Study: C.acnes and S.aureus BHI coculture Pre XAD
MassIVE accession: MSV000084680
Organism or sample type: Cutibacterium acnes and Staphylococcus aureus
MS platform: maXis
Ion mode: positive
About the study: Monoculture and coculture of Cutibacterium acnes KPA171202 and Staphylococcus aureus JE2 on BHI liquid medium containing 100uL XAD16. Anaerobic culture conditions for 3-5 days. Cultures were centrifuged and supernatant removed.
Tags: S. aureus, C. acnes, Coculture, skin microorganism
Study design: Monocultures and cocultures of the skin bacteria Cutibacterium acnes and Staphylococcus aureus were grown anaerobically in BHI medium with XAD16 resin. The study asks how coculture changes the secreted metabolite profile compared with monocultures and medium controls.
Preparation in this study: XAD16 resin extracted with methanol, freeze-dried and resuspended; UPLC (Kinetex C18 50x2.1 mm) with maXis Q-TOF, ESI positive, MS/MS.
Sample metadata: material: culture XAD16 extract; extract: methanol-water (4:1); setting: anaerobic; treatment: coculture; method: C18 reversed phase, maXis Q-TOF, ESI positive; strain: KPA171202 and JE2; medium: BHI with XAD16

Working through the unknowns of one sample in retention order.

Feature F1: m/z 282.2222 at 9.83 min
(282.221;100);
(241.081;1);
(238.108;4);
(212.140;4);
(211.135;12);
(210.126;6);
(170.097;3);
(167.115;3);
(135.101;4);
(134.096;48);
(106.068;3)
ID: C20H28N+; most likely C20H27N as [M+H]+. No structure assigned. A better scan would help confirm this.
Candidates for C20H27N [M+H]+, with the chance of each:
  N-phenyl-4-(2,4,4-trimethylpentan-2-yl)aniline, CC(C)(C)CC(C)(C)c1ccc(Nc2ccccc2)cc1 17%
  DBDPA, CC(C)(C)c1ccc(Nc2ccc(C(C)(C)C)cc2)cc1 13%
  N-butan-2-yl-2,4,6-trimethyl-N-(4-methylphenyl)aniline, CCC(C)N(c1ccc(C)cc1)c1c(C)cc(C)cc1C 4%
  other 66%
Peaks:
  282.221 C20H28N+ (precursor)
  211.135 C15H17N+•
  170.097 C12H12N+
  134.096 C9H12N+

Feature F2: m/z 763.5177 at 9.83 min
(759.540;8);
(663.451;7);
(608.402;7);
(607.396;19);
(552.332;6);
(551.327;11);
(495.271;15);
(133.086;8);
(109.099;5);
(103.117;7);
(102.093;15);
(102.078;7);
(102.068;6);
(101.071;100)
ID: By mass alone: 133.086 C6H13O3+, 101.071 C4H9N2O+. Formula: undetermined. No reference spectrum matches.

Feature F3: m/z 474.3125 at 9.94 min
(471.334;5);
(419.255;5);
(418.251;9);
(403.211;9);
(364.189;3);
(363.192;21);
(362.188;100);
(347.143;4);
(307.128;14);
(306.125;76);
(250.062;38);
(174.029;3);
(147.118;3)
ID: Tentative composition C28H45NO3P+. Likely class: Benzene and substituted derivatives.
Candidates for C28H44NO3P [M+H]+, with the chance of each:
  CC(C)(C)c1ccc(OP(N)(=O)Oc2ccc(C(C)(C)C)cc2C(C)(C)C)c(C(C)(C)C)c1 (in silico) 18%
  other 82%
Peaks:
  418.251 C24H37NO3P+
  362.188 C20H29NO3P+
  306.125 C16H21NO3P+
  250.062 C12H13NO3P+

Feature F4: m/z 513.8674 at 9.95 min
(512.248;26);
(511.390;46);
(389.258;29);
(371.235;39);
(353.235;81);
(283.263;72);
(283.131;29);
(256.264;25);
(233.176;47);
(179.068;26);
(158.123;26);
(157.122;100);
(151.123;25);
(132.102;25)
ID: By mass alone: 151.123 C9H15N2+. Formula: undetermined. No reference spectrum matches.

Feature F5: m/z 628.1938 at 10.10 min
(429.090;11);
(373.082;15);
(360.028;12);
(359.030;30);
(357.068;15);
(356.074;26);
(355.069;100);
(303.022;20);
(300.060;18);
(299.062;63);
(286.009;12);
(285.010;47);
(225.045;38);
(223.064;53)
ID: Likely siloxane background ion.

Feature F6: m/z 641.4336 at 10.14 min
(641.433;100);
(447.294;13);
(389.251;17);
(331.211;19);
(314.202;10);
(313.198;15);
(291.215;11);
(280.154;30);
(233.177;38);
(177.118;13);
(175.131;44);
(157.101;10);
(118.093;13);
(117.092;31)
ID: By mass alone: 157.101 C12H13+, 117.092 C6H13O2+. Formula: undetermined. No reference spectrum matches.

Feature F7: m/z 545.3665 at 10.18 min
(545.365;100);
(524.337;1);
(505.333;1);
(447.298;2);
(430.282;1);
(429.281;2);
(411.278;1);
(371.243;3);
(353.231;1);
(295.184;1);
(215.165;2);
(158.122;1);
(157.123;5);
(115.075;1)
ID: Tentative composition C27H54NaO9+. Another ion of the same compound would help confirm this.
Peaks:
  545.365 C27H54NaO9+ (precursor)
  505.333 C24H50NaO9+
  447.298 C23H43O8+
  429.281 C21H42NaO7+
  353.231 C18H34NaO5+
  215.165 C12H23O3+
  157.123 C9H17O2+
  115.075 C6H11O2+

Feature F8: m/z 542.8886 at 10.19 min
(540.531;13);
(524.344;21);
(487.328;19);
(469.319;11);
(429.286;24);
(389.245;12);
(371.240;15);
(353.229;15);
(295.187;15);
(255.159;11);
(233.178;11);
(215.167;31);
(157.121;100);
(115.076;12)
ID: By mass alone: 115.076 C6H11O2+. Formula: undetermined. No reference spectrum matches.

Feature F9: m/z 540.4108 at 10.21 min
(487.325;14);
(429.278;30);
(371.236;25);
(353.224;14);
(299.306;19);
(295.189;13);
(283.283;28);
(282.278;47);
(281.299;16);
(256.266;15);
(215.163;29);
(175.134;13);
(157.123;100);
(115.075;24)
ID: Tentative composition C27H58NO9+.

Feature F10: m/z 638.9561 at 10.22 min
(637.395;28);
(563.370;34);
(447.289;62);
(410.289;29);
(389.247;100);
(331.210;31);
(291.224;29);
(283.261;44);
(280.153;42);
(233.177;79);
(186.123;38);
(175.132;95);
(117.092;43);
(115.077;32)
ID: By mass alone: 117.092 C6H13O2+. Formula: undetermined. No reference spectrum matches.

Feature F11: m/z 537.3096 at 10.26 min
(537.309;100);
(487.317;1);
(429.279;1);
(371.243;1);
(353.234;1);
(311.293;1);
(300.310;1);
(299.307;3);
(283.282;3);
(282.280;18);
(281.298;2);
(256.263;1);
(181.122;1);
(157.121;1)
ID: Tentative composition C31H47NaO4P+. Another ion of the same compound would help confirm this.

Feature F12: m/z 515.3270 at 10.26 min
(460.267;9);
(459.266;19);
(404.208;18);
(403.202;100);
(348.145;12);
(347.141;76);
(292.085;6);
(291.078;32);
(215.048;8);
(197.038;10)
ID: C31H48O4P+; most likely C31H47O4P as [M+H]+. No structure assigned.
Candidates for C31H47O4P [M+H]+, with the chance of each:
  CC(=O)CP(=O)(Oc1ccc(C(C)(C)C)cc1C(C)(C)C)Oc1ccc(C(C)(C)C)cc1C(C)(C)C (in silico) 6%
  CC(C)(C)c1cc2c(c(C(C)(C)C)c1)OP(=O)(O)Oc1c(cc(C(C)(C)C)cc1C(C)(C)C)CCC2 6%
  other 88%
Peaks:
  459.266 C27H40O4P+
  403.202 C23H32O4P+
  347.141 C19H24O4P+
  291.078 C15H16O4P+
  215.048 C9H12O4P+

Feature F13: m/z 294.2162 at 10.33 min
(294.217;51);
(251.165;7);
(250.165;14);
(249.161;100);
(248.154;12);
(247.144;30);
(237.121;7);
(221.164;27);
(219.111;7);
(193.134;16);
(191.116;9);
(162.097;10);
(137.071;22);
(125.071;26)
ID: Tentative composition C16H28N3O2+.
Peaks:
  294.217 C16H28N3O2+ (precursor)
  249.161 C14H21N2O2+
  248.154 C14H20N2O2+•
  221.164 C13H21N2O+
  193.134 C11H17N2O+
  137.071 C7H9N2O+
  125.071 C6H9N2O+

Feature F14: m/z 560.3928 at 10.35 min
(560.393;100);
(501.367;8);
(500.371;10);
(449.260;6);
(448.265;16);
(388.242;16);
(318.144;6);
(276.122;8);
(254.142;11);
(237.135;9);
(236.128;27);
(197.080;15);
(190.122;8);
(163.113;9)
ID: Ion formula C31H55NNaO6+; adduct and structure open. A better scan would help confirm this.

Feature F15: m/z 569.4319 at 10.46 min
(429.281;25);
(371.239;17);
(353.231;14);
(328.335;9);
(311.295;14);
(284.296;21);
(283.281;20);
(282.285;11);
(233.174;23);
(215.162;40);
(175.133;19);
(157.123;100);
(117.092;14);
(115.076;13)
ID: By mass alone: 157.123 C9H17O2+, 115.076 C6H11O2+. Formula: undetermined. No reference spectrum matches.

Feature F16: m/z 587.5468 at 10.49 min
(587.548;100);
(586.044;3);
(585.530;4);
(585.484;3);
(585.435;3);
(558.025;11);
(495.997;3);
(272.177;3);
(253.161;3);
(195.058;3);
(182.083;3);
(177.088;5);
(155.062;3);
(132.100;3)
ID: Ion formula C36H72N2NaO2+; adduct and structure open. Another ion of the same compound would help confirm this.

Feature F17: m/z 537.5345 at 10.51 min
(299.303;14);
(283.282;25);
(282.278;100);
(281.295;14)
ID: Tentatively N-[2-(hexadecanoylamino)ethyl]hexadecanamide, CCCCCCCCCCCCCCCC(=O)NCCNC(=O)CCCCCCCCCCCCCCC or a related isomer (C34H68N2O2, [M+H]+). A better scan would help confirm this.
Candidates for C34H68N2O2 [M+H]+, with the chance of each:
  N-[2-(hexadecanoylamino)ethyl]hexadecanamide, CCCCCCCCCCCCCCCC(=O)NCCNC(=O)CCCCCCCCCCCCCCC 70%
  other 30%
Peaks:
  282.278 C18H36NO+
  281.295 C18H37N2+

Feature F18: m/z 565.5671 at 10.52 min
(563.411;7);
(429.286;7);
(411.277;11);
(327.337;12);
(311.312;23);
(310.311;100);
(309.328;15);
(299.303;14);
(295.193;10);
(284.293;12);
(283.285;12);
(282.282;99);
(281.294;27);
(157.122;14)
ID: Ion formula C36H73N2O2+; adduct and structure open. A better scan would help confirm this.

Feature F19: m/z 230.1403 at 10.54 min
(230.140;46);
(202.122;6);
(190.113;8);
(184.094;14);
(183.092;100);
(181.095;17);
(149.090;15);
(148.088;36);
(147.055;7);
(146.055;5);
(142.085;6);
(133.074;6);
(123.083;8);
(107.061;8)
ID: Tentative composition C12H16N5+. A better scan would help confirm this.

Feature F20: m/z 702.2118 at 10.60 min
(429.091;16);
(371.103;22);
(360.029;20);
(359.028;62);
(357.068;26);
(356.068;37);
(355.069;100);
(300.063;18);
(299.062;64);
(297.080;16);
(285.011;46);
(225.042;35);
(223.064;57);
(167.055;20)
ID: Likely siloxane background ion.

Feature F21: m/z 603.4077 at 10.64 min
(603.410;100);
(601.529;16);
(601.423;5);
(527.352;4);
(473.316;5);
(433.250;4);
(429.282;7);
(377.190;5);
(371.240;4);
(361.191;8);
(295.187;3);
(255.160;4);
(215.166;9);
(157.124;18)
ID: Tentative composition C30H60NaO10+. A better scan would help confirm this.

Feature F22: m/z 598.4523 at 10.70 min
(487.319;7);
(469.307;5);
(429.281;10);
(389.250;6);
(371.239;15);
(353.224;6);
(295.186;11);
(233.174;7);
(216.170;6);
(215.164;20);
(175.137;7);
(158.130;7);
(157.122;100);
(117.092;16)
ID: Tentative composition C30H64NO10+.
Peaks:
  233.174 C12H25O4+
  215.164 C12H23O3+
  157.122 C9H17O2+
  117.092 C6H13O2+

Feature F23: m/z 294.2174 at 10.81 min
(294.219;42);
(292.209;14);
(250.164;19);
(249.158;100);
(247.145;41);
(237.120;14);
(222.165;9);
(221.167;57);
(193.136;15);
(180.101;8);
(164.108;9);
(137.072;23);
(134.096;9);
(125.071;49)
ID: Tentative composition C16H28N3O2+. A better scan would help confirm this.

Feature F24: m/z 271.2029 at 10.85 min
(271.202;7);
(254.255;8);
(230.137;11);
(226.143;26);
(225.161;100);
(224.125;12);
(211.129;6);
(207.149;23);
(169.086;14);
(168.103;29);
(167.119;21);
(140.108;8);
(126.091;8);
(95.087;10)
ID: Mass differences fit C2H6O to 225.161. By mass alone: 167.119 C9H15N2O+. Candidate ion formulas, none certain: C14H27N2O3+ (score 0.13, explains 47%). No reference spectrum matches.

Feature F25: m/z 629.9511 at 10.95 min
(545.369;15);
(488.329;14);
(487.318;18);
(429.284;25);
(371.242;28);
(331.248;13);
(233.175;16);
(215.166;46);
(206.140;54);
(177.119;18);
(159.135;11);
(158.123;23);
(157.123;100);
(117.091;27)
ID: By mass alone: 157.123 C9H17O2+. Formula: undetermined. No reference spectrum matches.

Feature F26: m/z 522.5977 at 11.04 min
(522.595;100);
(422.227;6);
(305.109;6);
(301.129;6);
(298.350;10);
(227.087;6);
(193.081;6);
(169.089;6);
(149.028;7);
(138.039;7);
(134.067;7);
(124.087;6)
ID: Tentative composition C36H76N+. A better scan would help confirm this.

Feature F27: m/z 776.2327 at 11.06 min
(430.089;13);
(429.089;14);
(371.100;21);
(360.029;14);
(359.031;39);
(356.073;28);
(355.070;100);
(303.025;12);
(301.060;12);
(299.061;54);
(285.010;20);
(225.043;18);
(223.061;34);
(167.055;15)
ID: Likely siloxane background ion.

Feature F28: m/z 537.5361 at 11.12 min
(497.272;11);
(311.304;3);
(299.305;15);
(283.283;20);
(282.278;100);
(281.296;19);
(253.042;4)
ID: Tentatively N-[2-(hexadecanoylamino)ethyl]hexadecanamide, CCCCCCCCCCCCCCCC(=O)NCCNC(=O)CCCCCCCCCCCCCCC or a related isomer (C34H68N2O2, [M+H]+). Likely class: Fatty Acyls. A better scan would help confirm this.
Candidates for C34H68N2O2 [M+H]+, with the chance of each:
  N-[2-(hexadecanoylamino)ethyl]hexadecanamide, CCCCCCCCCCCCCCCC(=O)NCCNC(=O)CCCCCCCCCCCCCCC 65%
  other 35%
Peaks:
  299.305 C18H39N2O+
  282.278 C18H36NO+
  281.296 C18H37N2+

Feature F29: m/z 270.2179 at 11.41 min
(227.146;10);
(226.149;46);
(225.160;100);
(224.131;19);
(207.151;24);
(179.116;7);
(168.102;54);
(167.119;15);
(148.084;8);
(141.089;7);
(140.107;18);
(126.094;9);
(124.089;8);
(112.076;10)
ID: C14H28N3O2+; most likely C14H27N3O2 as [M+H]+. No structure assigned. A better scan would help confirm this.
Peaks:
  225.160 C12H21N2O2+
  168.102 C9H14NO2+
  140.107 C8H14NO+
  112.076 C6H10NO+
